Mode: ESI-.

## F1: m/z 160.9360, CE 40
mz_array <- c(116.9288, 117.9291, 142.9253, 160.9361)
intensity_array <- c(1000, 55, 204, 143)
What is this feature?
Likely inorganic or metal-containing ion. It comes off at 145 s.

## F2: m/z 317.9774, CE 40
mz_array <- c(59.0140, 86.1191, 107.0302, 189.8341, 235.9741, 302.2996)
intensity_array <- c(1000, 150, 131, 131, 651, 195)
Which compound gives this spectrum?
Reads as salt cluster ion (C6H11NO8PNaK-). A better scan would help confirm this. It comes off at 148 s.

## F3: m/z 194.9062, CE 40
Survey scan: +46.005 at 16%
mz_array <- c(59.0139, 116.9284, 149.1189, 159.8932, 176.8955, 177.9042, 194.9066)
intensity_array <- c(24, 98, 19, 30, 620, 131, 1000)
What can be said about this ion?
Likely inorganic or metal-containing ion. It comes off at 158 s.

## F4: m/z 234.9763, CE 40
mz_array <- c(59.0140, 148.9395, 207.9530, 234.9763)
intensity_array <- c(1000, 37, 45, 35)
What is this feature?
Ranked ion formulas (unconfirmed): C6H4ClN2O6-, score 0.10. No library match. It comes off at 135 s.

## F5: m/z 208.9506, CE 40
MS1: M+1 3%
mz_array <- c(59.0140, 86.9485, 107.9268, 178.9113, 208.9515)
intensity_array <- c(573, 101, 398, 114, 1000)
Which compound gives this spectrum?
Likely inorganic or metal-containing ion. A better scan would help confirm this. It comes off at 154 s.

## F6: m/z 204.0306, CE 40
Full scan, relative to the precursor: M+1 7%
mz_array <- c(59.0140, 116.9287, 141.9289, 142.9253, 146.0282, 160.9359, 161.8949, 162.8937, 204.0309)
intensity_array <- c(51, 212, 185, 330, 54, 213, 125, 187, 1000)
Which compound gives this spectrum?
Likely inorganic or metal-containing ion. It comes off at 148 s.

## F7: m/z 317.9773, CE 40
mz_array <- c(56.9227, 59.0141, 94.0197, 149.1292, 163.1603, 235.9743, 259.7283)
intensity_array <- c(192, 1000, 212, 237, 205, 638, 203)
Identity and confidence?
Reads as salt cluster ion (C6H11NO8PNaK-). It comes off at 137 s.

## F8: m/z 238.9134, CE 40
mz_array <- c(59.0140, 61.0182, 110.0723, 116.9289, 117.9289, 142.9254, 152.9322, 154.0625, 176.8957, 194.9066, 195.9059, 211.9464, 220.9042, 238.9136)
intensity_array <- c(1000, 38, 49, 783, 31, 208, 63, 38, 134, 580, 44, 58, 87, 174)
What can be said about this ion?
Likely inorganic or metal-containing ion. The spectrum may be mixed. It comes off at 138 s.

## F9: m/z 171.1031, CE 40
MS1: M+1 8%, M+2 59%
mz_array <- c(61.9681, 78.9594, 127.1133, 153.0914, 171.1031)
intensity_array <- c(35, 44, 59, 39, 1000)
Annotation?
Composition C9H15O3-; not identified further. It comes off at 154 s.

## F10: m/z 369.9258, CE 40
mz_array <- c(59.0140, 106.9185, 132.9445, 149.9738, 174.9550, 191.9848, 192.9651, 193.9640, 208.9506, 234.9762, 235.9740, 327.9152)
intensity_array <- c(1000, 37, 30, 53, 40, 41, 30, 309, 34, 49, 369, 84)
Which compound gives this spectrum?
Likely inorganic or metal-containing ion. It comes off at 142 s.

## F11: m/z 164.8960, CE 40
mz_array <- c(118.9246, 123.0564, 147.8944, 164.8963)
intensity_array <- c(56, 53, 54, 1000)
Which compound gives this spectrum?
Likely inorganic or metal-containing ion. It comes off at 152 s.

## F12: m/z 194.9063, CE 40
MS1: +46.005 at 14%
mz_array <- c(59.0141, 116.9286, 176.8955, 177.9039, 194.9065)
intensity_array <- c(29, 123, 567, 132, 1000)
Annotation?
Likely inorganic or metal-containing ion. It comes off at 148 s.

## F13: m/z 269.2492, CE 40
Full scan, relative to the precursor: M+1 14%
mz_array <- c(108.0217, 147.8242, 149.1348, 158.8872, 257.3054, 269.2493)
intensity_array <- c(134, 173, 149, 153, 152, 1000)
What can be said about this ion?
Ion formula probably C17H33O2-. A better scan would help confirm this. It comes off at 159 s.

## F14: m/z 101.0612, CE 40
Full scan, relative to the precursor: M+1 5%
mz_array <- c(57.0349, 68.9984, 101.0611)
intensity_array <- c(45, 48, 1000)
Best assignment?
Likely formula C5H10O2 ([M-H]-, ion C5H9O2-). It comes off at 155 s.

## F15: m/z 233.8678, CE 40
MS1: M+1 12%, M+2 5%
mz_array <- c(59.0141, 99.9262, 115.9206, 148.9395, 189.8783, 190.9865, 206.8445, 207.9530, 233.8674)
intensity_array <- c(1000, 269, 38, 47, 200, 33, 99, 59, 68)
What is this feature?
Likely inorganic or metal-containing ion. It comes off at 143 s.

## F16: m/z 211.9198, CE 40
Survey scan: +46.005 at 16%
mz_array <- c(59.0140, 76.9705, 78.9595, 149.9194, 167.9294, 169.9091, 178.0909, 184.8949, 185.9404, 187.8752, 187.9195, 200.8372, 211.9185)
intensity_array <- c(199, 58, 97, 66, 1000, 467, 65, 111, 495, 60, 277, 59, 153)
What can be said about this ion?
Likely inorganic or metal-containing ion. It comes off at 154 s.

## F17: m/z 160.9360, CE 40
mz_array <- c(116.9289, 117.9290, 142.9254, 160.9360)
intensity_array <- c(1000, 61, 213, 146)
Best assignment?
Likely inorganic or metal-containing ion. It comes off at 155 s.

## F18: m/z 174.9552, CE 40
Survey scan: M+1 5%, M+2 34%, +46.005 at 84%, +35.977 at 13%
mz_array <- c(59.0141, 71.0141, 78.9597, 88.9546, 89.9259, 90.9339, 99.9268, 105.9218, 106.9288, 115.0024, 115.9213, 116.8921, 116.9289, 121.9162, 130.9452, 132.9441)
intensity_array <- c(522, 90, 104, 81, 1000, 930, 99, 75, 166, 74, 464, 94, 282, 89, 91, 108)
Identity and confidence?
Likely inorganic or metal-containing ion. It comes off at 143 s.

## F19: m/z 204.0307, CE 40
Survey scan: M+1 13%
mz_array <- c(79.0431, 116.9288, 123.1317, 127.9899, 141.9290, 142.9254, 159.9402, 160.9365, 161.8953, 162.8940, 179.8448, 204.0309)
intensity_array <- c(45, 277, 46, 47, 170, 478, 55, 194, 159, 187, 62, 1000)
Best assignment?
Likely inorganic or metal-containing ion. It comes off at 138 s.

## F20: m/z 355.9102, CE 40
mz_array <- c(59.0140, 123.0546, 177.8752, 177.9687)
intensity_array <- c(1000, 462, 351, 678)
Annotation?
Likely inorganic or metal-containing ion. A better scan would help confirm this. It comes off at 144 s.

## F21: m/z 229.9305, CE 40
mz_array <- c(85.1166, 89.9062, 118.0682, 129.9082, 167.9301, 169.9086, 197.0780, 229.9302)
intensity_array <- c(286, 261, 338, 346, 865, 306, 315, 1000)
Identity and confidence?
Likely inorganic or metal-containing ion. It comes off at 155 s.

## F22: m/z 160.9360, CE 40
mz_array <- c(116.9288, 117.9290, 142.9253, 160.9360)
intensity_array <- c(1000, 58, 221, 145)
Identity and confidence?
Likely inorganic or metal-containing ion. It comes off at 135 s.

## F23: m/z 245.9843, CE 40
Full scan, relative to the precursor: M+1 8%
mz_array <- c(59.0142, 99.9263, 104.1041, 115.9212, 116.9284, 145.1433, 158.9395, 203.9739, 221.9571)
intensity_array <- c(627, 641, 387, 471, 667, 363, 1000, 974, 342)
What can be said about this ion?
Likely inorganic or metal-containing ion. It comes off at 156 s.

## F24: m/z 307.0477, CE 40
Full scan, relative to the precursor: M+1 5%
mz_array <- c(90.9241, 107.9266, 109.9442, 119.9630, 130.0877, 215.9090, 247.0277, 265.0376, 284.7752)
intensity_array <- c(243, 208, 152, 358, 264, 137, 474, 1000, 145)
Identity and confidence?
Mass differences fit C2H2O to 265.0376. No formula scored well. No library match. It comes off at 146 s.

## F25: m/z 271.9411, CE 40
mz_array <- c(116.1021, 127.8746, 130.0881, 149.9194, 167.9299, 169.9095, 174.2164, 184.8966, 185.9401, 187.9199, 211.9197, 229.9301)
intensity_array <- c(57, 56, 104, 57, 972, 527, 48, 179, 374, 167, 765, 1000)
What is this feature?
Likely inorganic or metal-containing ion. It comes off at 142 s.

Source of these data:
Sample origin: Mus musculus
Acquired on: Thermo Q Exactive HF hybrid Orbitrap
Preparation in this study: Cortex ground in liquid nitrogen, extracted with 80% methanol, diluted to 53% methanol, centrifuged. Reversed-phase UHPLC (Hypersil GOLD aQ) on Q Exactive HF, positive and negative modes; Compound Discoverer 3.1.
Strain: C57 (wild-type control for Shank3b)
Genotype: wild type
Material: anterior cingulate cortex
Sample metadata: sample source: Anterior Cingulate Cortex; treatment: WT
Project: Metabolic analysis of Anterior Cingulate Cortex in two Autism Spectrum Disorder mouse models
